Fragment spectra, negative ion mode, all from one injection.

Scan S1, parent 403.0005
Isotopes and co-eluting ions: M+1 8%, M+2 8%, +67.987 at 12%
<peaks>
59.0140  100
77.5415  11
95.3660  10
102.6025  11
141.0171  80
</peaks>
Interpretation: Probably not a sample metabolite as such: salt cluster ion, C8H15O12PNa3-. Confidence 0.97. Eluted at 9.2 min. Collision energy 77.

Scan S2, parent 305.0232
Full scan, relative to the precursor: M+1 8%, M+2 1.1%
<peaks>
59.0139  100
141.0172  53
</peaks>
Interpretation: Probably not a sample metabolite as such: salt cluster ion, C8H12O8Na3-. Confidence 0.97. Eluted at 9.2 min. Collision energy 77.

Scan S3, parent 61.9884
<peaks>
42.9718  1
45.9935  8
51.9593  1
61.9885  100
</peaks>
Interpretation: The ion is NO3-. May be an in-source fragment. Eluted at 9.2 min. Collision energy 77.

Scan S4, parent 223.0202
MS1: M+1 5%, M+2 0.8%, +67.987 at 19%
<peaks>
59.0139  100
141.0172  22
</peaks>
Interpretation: Probably not a sample metabolite as such: salt cluster ion, C6H9O6Na2-. Confidence 0.97. Eluted at 9.2 min. Collision energy 77.

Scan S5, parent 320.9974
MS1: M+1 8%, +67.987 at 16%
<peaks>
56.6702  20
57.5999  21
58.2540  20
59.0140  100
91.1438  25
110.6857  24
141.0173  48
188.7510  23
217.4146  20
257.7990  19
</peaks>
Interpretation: Probably not a sample metabolite as such: salt cluster ion, C8H12O8Na2K-. A better scan would help confirm this. Confidence 0.95. Eluted at 9.2 min. Collision energy 77.

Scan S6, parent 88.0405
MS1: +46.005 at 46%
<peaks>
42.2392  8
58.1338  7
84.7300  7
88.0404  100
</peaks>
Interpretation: The ion is C3H6NO2-. A better scan would help confirm this. Eluted at 9.2 min. Collision energy 77.

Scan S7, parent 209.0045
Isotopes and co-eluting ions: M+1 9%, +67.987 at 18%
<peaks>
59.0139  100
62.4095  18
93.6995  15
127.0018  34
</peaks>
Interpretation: Probably not a sample metabolite as such: salt cluster ion, C5H7O6Na2-. Confidence 0.97. Eluted at 9.2 min. Collision energy 77.

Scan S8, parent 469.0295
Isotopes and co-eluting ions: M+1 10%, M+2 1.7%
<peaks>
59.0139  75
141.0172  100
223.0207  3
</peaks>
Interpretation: Probably not a sample metabolite as such: salt cluster ion, C12H18O12Na5-. Confidence 0.92. Eluted at 9.2 min. Collision energy 77.

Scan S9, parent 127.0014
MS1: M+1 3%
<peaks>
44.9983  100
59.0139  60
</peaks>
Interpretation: Probably not a sample metabolite as such: salt cluster ion, C3H4O4Na-. Confidence 0.97. Eluted at 9.2 min. Collision energy 77.

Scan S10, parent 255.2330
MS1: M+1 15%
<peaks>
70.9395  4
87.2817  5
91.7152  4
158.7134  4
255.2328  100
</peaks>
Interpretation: Ion formula probably C16H31O2-. A better scan would help confirm this. Eluted at 9.2 min. Collision energy 77.

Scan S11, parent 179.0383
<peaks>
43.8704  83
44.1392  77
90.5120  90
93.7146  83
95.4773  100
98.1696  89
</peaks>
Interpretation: Ion formula probably C6H11O4S-. A better scan would help confirm this. Much of the strong signal is not assigned to this ion. Eluted at 9.2 min. Collision energy 77.

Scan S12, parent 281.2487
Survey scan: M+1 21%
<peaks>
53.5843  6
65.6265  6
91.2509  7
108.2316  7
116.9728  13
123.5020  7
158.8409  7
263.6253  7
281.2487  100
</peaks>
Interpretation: The ion is C18H33O2-. A better scan would help confirm this. Eluted at 9.2 min. Collision energy 77.

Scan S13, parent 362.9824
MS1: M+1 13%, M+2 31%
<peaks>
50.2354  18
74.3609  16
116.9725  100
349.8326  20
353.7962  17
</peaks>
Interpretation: Probably not a sample metabolite as such: salt cluster ion, C8H12O8ClNa4-. A better scan would help confirm this. Confidence 0.87. Eluted at 9.2 min. Collision energy 77.

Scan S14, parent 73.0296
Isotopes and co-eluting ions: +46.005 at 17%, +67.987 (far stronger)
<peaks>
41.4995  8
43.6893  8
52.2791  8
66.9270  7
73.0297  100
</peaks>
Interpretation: Ion formula probably C3H5O2-. A better scan would help confirm this. Eluted at 9.2 min. Collision energy 77.

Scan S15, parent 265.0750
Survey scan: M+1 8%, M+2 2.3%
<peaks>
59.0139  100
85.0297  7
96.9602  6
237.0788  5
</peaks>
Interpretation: Ion formula probably C10H17O6S-. A better scan would help confirm this. Confidence 0.89. Eluted at 9.2 min. Collision energy 77.
Peak assignments: 59.0139 C2H3O2- | 85.0297 C4H5O2- | 96.9602 HO4S-

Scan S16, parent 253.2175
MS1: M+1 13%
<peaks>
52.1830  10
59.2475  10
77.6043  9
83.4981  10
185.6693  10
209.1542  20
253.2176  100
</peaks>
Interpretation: The ion is C16H29O2-. A better scan would help confirm this. Eluted at 9.2 min. Collision energy 77.

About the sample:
Organism or sample type: Escherichia coli
Mass spectrometer: Thermo Orbitrap Exploris 240
Preparation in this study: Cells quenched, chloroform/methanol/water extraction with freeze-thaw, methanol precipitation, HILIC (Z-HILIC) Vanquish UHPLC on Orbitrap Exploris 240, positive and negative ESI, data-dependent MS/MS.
Time: 0 h
Treatment: untreated growth control
Strain: clinical isolate
Material: bacterial cell pellet
Project: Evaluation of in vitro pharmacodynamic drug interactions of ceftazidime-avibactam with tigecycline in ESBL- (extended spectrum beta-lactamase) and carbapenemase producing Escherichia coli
